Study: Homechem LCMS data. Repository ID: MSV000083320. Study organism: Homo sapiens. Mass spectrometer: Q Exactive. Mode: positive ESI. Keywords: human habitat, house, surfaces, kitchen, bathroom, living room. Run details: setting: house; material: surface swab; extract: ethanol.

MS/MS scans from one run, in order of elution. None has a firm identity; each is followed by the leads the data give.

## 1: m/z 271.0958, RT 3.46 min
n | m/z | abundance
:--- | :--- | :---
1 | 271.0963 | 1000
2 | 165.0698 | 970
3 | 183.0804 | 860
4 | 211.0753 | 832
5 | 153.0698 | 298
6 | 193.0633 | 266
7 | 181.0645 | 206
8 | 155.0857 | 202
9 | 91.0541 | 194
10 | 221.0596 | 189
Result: [M+H]+ of C16H14O4; a weak lead is COc1cc(C=Cc2ccc(O)c(C=O)c2)ccc1O or something close to it.
Structure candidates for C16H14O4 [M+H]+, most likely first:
COc1cc(C=Cc2ccc(O)c(C=O)c2)ccc1O 0.12
COc1cc(C=Cc2ccc(O)cc2)cc(C=O)c1O (in silico) 0.05
something else 0.83
Peak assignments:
m/z 271.0963 C16H15O4+ (precursor)
m/z 221.0596 C15H9O2+ loss of CH6O2
m/z 211.0753 C14H11O2+ loss of C2H4O2
m/z 183.0804 C13H11O+ loss of C3H4O3
m/z 181.0645 C13H9O+ loss of C3H6O3
m/z 165.0698 C13H9+ loss of C3H6O4
m/z 155.0857 C12H11+ loss of C4H4O4
m/z 153.0698 C12H9+ loss of C4H6O4
m/z 91.0541 C7H7+ loss of C9H8O4

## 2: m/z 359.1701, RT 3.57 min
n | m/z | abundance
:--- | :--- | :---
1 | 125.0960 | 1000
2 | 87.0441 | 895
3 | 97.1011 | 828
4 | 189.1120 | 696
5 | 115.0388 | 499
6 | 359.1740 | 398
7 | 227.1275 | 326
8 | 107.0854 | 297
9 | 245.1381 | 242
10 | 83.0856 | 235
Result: Best ion formula, uncertain: C17H27O8+.
Peak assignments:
m/z 359.1740 C17H27O8+ (precursor)
m/z 245.1381 C12H21O5+ loss of C5H6O3
m/z 227.1275 C12H19O4+ loss of C5H8O4
m/z 189.1120 C9H17O4+ loss of C8H10O4
m/z 115.0388 C5H7O3+
m/z 107.0854 C8H11+
m/z 97.1011 C7H13+
m/z 87.0441 C4H7O2+
m/z 83.0856 C6H11+

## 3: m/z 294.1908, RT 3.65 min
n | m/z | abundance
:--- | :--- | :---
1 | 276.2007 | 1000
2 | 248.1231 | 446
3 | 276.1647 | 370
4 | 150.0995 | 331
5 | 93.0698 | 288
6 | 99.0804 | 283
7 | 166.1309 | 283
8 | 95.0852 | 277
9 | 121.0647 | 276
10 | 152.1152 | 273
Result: Best ion formula, uncertain: C13H28NO6+. This scan alone may not settle the call.

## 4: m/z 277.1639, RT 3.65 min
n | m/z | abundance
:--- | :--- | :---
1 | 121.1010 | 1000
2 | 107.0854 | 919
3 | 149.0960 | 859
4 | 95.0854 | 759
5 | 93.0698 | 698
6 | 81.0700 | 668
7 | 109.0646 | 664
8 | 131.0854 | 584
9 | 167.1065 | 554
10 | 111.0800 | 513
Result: Best ion formula, uncertain: C13H25O6+. This ion alone may not settle the call.
Peak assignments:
m/z 167.1065 C10H15O2+ loss of C3H10O4
m/z 149.0960 C10H13O+ loss of C3H12O5
m/z 131.0854 C10H11+ loss of C3H14O6
m/z 111.0800 C7H11O+ loss of C6H14O5
m/z 109.0646 C7H9O+ loss of C6H16O5
m/z 107.0854 C8H11+ loss of C5H14O6
m/z 95.0854 C7H11+ loss of C6H14O6
m/z 93.0698 C7H9+ loss of C6H16O6
m/z 81.0700 C6H9+ loss of C7H16O6

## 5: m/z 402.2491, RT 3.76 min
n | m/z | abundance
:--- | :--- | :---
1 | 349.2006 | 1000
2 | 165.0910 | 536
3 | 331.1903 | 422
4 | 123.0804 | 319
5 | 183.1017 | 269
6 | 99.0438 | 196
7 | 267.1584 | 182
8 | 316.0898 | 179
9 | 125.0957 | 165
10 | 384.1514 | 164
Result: Likely formula C20H32O7 ([M+NH4]+, ion C20H36NO7+).
Peak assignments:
m/z 349.2006 C20H29O5+ loss of 2 H2O + NH3
m/z 331.1903 C20H27O4+ loss of H9NO3
m/z 267.1584 C15H23O4+ loss of C5H13NO3
m/z 183.1017 C10H15O3+
m/z 165.0910 C10H13O2+
m/z 99.0438 C5H7O2+

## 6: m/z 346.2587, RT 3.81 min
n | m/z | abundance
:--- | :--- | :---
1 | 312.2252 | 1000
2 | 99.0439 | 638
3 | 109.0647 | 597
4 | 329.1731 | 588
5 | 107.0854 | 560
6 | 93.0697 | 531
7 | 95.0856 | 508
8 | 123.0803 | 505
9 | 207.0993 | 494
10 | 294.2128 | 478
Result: Likely formula C18H32O5 ([M+NH4]+, ion C18H36NO5+). This scan alone may not settle the call.
Peak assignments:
m/z 109.0647 C7H9O+
m/z 107.0854 C8H11+
m/z 99.0439 C5H7O2+
m/z 95.0856 C7H11+
m/z 93.0697 C7H9+

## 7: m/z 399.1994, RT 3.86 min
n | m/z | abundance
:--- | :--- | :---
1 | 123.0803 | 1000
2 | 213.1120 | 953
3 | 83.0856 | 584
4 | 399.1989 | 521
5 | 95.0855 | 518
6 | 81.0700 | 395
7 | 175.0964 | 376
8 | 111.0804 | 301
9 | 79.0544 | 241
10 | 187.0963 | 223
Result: Best ion formula, uncertain: C20H31O8+. This scan alone may not settle the call.
Peak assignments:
m/z 399.1989 C20H31O8+ (precursor)
m/z 213.1120 C11H17O4+ loss of C9H14O4
m/z 187.0963 C9H15O4+
m/z 175.0964 C8H15O4+
m/z 111.0804 C7H11O+
m/z 95.0855 C7H11+
m/z 83.0856 C6H11+
m/z 81.0700 C6H9+
m/z 79.0544 C6H7+

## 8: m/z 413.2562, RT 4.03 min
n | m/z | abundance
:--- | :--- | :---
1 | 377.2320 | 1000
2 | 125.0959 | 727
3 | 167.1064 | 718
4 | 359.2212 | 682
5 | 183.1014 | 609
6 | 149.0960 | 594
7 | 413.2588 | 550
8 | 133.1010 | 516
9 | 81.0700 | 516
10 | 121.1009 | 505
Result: Fragments with one fitting formula: 149.0960 C10H13O+, 133.1010 C10H13+, 81.0700 C6H9+. No confident formula. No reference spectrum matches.

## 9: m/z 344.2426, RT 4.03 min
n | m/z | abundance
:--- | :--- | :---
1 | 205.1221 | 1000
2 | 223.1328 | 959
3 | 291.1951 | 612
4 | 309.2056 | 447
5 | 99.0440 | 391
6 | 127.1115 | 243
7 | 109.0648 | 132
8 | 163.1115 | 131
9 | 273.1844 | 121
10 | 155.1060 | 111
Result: Likely formula C18H30O5 ([M+NH4]+, ion C18H34NO5+).
Peak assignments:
m/z 309.2056 C18H29O4+ loss of H2O + NH3
m/z 291.1951 C18H27O3+ loss of 2 H2O + NH3
m/z 273.1844 C18H25O2+ loss of H9NO3
m/z 163.1115 C11H15O+ loss of C7H19NO4
m/z 155.1060 C9H15O2+ loss of C9H19NO3
m/z 127.1115 C8H15O+
m/z 109.0648 C7H9O+
m/z 99.0440 C5H7O2+

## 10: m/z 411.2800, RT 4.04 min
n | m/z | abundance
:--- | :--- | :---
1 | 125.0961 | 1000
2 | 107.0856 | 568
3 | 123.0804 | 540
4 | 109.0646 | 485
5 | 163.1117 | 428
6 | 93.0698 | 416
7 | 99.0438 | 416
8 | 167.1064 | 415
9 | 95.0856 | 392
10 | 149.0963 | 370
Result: Fragments with one fitting formula: 163.1117 C11H15O+, 149.0963 C10H13O+, 109.0646 C7H9O+, 107.0856 C8H11+, 99.0438 C5H7O2+, 95.0856 C7H11+, 93.0698 C7H9+. No confident formula. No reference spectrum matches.

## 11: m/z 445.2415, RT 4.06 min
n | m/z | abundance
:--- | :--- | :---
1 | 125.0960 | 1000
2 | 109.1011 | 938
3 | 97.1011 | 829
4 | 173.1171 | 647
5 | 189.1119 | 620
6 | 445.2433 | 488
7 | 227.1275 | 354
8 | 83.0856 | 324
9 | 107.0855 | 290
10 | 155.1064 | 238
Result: Likely formula C22H36O9 ([M+H]+, ion C22H37O9+).
Peak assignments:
m/z 445.2433 C22H37O9+ (precursor)
m/z 227.1275 C12H19O4+
m/z 189.1119 C9H17O4+
m/z 173.1171 C9H17O3+
m/z 155.1064 C9H15O2+
m/z 109.1011 C8H13+
m/z 107.0855 C8H11+
m/z 97.1011 C7H13+
m/z 83.0856 C6H11+

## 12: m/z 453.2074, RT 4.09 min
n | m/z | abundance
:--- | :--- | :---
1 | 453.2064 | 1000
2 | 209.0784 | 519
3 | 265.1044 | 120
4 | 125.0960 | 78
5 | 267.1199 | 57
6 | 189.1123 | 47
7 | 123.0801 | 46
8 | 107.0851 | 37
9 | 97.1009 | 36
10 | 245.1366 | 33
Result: Likely formula C21H34O9 ([M+Na]+, ion C21H34NaO9+).
Peak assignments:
m/z 453.2064 C21H34NaO9+ (precursor)
m/z 267.1199 C12H20NaO5+ loss of C9H14O4
m/z 265.1044 C12H18NaO5+ loss of C9H16O4
m/z 245.1366 C10H22NaO5+
m/z 209.0784 C9H14NaO4+
m/z 189.1123 C9H17O4+
m/z 107.0851 C8H11+
m/z 97.1009 C7H13+

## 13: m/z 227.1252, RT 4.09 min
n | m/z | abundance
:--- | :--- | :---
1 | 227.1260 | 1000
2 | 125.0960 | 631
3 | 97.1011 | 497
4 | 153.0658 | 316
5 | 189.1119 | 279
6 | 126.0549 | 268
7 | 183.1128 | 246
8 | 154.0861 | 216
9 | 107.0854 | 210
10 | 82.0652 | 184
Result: Fragments with one fitting formula: 154.0861 C8H12NO2+, 153.0658 C7H9N2O2+, 97.1011 C7H13+, 82.0652 C5H8N+. No confident formula. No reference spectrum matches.

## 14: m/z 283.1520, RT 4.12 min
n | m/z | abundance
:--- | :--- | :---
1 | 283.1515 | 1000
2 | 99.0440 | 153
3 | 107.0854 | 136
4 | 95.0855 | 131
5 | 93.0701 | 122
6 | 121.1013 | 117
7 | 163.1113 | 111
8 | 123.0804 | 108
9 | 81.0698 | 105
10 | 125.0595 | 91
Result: Best ion formula, uncertain: C13H24NaO5+. This ion alone may not settle the call.
Peak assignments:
m/z 283.1515 C13H24NaO5+ (precursor)
m/z 163.1113 C11H15O+ loss of C2H9NaO4
m/z 125.0595 C7H9O2+ loss of C6H15NaO3
m/z 107.0854 C8H11+ loss of C5H13NaO5
m/z 99.0440 C5H7O2+ loss of C8H17NaO3
m/z 95.0855 C7H11+ loss of C6H13NaO5
m/z 93.0701 C7H9+ loss of C6H15NaO5
m/z 81.0698 C6H9+

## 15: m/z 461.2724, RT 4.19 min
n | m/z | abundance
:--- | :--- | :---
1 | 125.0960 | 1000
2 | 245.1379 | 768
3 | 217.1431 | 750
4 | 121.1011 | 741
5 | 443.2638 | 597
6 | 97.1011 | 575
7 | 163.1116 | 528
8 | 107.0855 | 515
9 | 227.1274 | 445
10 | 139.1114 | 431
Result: Likely formula C23H40O9 ([M+H]+, ion C23H41O9+).
Peak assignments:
m/z 443.2638 C23H39O8+ loss of H2O
m/z 245.1379 C12H21O5+
m/z 227.1274 C12H19O4+
m/z 217.1431 C11H21O4+
m/z 163.1116 C11H15O+
m/z 139.1114 C9H15O+
m/z 107.0855 C8H11+
m/z 97.1011 C7H13+

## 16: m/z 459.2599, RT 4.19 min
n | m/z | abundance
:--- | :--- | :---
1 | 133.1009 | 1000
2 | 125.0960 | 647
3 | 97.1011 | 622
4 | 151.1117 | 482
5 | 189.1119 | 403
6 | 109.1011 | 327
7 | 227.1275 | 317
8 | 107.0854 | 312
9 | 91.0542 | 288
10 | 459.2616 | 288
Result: Best ion formula, uncertain: C23H39O9+.
Peak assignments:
m/z 459.2616 C23H39O9+ (precursor)
m/z 227.1275 C12H19O4+
m/z 189.1119 C9H17O4+
m/z 151.1117 C10H15O+
m/z 133.1009 C10H13+
m/z 109.1011 C8H13+
m/z 107.0854 C8H11+
m/z 97.1011 C7H13+
m/z 91.0542 C7H7+

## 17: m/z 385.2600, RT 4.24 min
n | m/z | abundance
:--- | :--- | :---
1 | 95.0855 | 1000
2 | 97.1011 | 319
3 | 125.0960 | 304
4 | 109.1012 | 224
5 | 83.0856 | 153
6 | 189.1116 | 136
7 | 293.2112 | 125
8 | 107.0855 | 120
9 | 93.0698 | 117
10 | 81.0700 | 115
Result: Best ion formula, uncertain: C21H37O6+.
Peak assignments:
m/z 293.2112 C18H29O3+ loss of C3H8O3
m/z 189.1116 C9H17O4+ loss of C12H20O2
m/z 109.1012 C8H13+
m/z 107.0855 C8H11+
m/z 97.1011 C7H13+
m/z 95.0855 C7H11+
m/z 93.0698 C7H9+
m/z 83.0856 C6H11+
m/z 81.0700 C6H9+

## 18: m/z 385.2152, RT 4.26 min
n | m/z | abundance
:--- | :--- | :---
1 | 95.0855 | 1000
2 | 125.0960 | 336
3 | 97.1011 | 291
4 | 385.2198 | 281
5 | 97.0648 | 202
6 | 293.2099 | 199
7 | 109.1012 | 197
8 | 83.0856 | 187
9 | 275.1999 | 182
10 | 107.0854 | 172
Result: Fragments with one fitting formula: 109.1012 C8H13+, 107.0854 C8H11+, 97.1011 C7H13+, 97.0648 C6H9O+, 95.0855 C7H11+, 83.0856 C6H11+. No confident formula. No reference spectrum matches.

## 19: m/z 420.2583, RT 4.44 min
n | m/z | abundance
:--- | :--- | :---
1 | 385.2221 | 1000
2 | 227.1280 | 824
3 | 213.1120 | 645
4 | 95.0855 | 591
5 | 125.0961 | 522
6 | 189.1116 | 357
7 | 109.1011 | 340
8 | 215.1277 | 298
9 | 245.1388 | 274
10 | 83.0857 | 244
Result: Best ion formula, uncertain: C20H38NO8+.
Peak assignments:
m/z 385.2221 C20H33O7+ loss of H2O + NH3
m/z 245.1388 C12H21O5+ loss of C8H17NO3
m/z 227.1280 C12H19O4+ loss of C8H19NO4
m/z 215.1277 C11H19O4+
m/z 213.1120 C11H17O4+
m/z 189.1116 C9H17O4+
m/z 109.1011 C8H13+
m/z 95.0855 C7H11+
m/z 83.0857 C6H11+

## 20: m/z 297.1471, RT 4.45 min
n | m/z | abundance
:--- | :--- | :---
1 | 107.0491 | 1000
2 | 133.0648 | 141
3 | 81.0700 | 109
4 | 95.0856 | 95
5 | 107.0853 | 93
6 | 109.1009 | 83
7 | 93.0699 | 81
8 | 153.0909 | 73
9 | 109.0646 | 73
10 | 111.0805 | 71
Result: Best ion formula, uncertain: C19H21O3+.
Peak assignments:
m/z 153.0909 C9H13O2+ loss of C10H8O
m/z 133.0648 C9H9O+ loss of C10H12O2
m/z 111.0805 C7H11O+ loss of C12H10O2
m/z 109.1009 C8H13+ loss of C11H8O3
m/z 109.0646 C7H9O+ loss of C12H12O2
m/z 107.0853 C8H11+ loss of C11H10O3
m/z 107.0491 C7H7O+ loss of C12H14O2
m/z 95.0856 C7H11+
m/z 93.0699 C7H9+
m/z 81.0700 C6H9+

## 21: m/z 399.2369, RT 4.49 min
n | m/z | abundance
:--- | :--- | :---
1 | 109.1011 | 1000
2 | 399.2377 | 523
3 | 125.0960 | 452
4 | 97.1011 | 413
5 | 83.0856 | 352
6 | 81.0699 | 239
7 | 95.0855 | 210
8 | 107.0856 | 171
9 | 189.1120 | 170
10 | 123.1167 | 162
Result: Best ion formula, uncertain: C21H35O7+. This ion alone may not settle the call.
Peak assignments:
m/z 399.2377 C21H35O7+ (precursor)
m/z 189.1120 C9H17O4+
m/z 123.1167 C9H15+
m/z 109.1011 C8H13+
m/z 107.0856 C8H11+
m/z 97.1011 C7H13+
m/z 95.0855 C7H11+
m/z 83.0856 C6H11+
m/z 81.0699 C6H9+

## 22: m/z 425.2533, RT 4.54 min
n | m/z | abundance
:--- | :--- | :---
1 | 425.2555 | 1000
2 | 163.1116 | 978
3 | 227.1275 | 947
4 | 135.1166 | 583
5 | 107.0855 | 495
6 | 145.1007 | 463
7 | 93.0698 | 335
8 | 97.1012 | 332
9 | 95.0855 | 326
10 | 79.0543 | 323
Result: Likely formula C23H36O7 ([M+H]+, ion C23H37O7+).
Peak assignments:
m/z 425.2555 C23H37O7+ (precursor)
m/z 227.1275 C12H19O4+ loss of C11H18O3
m/z 163.1116 C11H15O+
m/z 145.1007 C11H13+
m/z 135.1166 C10H15+
m/z 107.0855 C8H11+
m/z 97.1012 C7H13+
m/z 95.0855 C7H11+
m/z 93.0698 C7H9+
m/z 79.0543 C6H7+

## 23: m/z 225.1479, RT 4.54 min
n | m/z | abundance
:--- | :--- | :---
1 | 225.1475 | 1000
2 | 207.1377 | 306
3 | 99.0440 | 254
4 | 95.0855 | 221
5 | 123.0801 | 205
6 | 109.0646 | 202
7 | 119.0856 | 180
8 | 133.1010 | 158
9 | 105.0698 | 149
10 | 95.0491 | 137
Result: Likely formula C13H20O3 ([M+H]+, ion C13H21O3+).
Peak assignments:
m/z 225.1475 C13H21O3+ (precursor)
m/z 207.1377 C13H19O2+ loss of H2O
m/z 133.1010 C10H13+ loss of C3H8O3
m/z 119.0856 C9H11+ loss of C4H10O3
m/z 109.0646 C7H9O+ loss of C6H12O2
m/z 105.0698 C8H9+ loss of C5H12O3
m/z 99.0440 C5H7O2+ loss of C8H14O
m/z 95.0855 C7H11+ loss of C6H10O3
m/z 95.0491 C6H7O+ loss of C7H14O2

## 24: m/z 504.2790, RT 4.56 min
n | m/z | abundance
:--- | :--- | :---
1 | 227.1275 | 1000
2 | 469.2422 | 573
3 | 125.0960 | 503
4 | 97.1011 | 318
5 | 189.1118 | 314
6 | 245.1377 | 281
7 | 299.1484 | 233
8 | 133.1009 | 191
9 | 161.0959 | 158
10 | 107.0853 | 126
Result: Likely formula C24H38O10 ([M+NH4]+, ion C24H42NO10+). This scan alone may not settle the call.
Peak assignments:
m/z 469.2422 C24H37O9+ loss of H2O + NH3
m/z 299.1484 C15H23O6+
m/z 245.1377 C12H21O5+
m/z 227.1275 C12H19O4+
m/z 189.1118 C9H17O4+
m/z 161.0959 C11H13O+
m/z 133.1009 C10H13+
m/z 107.0853 C8H11+
m/z 97.1011 C7H13+

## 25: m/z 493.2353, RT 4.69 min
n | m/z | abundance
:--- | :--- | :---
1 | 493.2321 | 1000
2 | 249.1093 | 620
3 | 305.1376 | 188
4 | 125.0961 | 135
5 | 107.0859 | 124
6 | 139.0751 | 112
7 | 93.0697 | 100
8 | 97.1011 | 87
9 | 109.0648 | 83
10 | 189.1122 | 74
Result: Fragments with one fitting formula: 109.0648 C7H9O+, 107.0859 C8H11+, 97.1011 C7H13+, 93.0697 C7H9+. No confident formula. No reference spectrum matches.

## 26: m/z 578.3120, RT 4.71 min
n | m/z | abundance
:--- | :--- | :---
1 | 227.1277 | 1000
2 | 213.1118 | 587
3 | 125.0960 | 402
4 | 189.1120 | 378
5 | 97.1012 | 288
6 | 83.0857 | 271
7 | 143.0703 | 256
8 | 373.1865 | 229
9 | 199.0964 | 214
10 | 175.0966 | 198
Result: Fragments with one fitting formula: 143.0703 C7H11O3+, 97.1012 C7H13+, 83.0857 C6H11+. No confident formula. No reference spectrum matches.

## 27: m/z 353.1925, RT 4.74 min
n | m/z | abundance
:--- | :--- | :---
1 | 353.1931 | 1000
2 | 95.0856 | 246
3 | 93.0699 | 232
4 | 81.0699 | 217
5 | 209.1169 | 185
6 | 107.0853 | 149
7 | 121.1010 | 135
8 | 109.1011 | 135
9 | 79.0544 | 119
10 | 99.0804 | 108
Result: Likely formula C17H30O6 ([M+Na]+, ion C17H30NaO6+). This ion alone may not settle the call.
Peak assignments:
m/z 353.1931 C17H30NaO6+ (precursor)
m/z 209.1169 C12H17O3+ loss of C5H13NaO3
m/z 109.1011 C8H13+
m/z 107.0853 C8H11+
m/z 99.0804 C6H11O+
m/z 95.0856 C7H11+
m/z 93.0699 C7H9+
m/z 81.0699 C6H9+
m/z 79.0544 C6H7+

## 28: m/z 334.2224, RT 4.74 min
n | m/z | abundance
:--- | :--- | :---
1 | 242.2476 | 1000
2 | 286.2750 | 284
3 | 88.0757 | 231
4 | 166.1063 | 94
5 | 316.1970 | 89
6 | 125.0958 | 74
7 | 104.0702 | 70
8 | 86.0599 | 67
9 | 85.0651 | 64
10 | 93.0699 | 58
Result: Best ion formula, uncertain: C16H32NO6+. This ion alone may not settle the call.
Peak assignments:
m/z 166.1063 C6H16NO4+ loss of C10H16O2
m/z 93.0699 C7H9+
m/z 85.0651 C5H9O+

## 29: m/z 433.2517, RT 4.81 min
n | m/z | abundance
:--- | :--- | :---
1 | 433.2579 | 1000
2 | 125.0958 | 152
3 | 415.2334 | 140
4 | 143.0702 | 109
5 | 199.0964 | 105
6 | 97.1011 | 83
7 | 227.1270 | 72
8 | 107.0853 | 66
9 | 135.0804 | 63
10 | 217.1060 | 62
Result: Fragments with one fitting formula: 143.0702 C7H11O3+, 107.0853 C8H11+, 97.1011 C7H13+. No confident formula. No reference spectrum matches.

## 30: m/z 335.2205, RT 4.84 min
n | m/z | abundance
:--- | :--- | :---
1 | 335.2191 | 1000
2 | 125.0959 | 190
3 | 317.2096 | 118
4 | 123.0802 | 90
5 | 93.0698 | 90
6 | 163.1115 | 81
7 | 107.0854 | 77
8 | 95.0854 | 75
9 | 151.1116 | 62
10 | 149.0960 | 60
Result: Losses from the precursor: H2O to 317.2096. Fragments with one fitting formula: 163.1115 C11H15O+, 151.1116 C10H15O+, 149.0960 C10H13O+, 107.0854 C8H11+, 95.0854 C7H11+, 93.0698 C7H9+. No confident formula. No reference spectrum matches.

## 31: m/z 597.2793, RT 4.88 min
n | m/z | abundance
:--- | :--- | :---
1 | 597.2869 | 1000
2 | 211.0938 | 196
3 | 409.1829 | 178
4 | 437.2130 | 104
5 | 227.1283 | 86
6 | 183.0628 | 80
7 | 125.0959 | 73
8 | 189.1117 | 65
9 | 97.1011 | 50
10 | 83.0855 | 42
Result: Fragments with one fitting formula: 97.1011 C7H13+, 83.0855 C6H11+. No confident formula. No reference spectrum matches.

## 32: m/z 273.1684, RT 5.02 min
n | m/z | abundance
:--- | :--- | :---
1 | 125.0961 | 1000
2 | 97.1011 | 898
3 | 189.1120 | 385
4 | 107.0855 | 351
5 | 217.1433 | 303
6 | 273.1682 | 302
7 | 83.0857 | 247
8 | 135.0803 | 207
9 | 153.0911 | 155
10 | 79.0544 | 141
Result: Likely formula C14H24O5 ([M+H]+, ion C14H25O5+).
Peak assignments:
m/z 273.1682 C14H25O5+ (precursor)
m/z 217.1433 C11H21O4+ loss of C3H4O
m/z 189.1120 C9H17O4+ loss of C5H8O
m/z 153.0911 C9H13O2+ loss of C5H12O3
m/z 107.0855 C8H11+ loss of C6H14O5
m/z 97.1011 C7H13+ loss of C7H12O5
m/z 83.0857 C6H11+ loss of C8H14O5
m/z 79.0544 C6H7+ loss of C8H18O5

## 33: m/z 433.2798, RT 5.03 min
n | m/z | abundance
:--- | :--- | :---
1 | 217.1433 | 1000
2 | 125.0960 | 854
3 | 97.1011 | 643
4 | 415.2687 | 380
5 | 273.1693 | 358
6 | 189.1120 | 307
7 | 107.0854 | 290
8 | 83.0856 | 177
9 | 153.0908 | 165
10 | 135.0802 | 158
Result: Best ion formula, uncertain: C22H41O8+.
Peak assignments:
m/z 415.2687 C22H39O7+ loss of H2O
m/z 273.1693 C14H25O5+ loss of C8H16O3
m/z 217.1433 C11H21O4+
m/z 189.1120 C9H17O4+
m/z 153.0908 C9H13O2+
m/z 107.0854 C8H11+
m/z 97.1011 C7H13+
m/z 83.0856 C6H11+

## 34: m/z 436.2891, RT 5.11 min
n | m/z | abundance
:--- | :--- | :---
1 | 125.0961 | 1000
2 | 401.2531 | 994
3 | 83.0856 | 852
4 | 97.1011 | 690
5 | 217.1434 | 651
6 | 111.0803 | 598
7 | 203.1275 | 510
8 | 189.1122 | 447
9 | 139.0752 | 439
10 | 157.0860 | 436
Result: Best ion formula, uncertain: C21H42NO8+.
Peak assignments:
m/z 401.2531 C21H37O7+ loss of H2O + NH3
m/z 217.1434 C11H21O4+
m/z 203.1275 C10H19O4+
m/z 189.1122 C9H17O4+
m/z 157.0860 C8H13O3+
m/z 139.0752 C8H11O2+
m/z 111.0803 C7H11O+
m/z 97.1011 C7H13+
m/z 83.0856 C6H11+
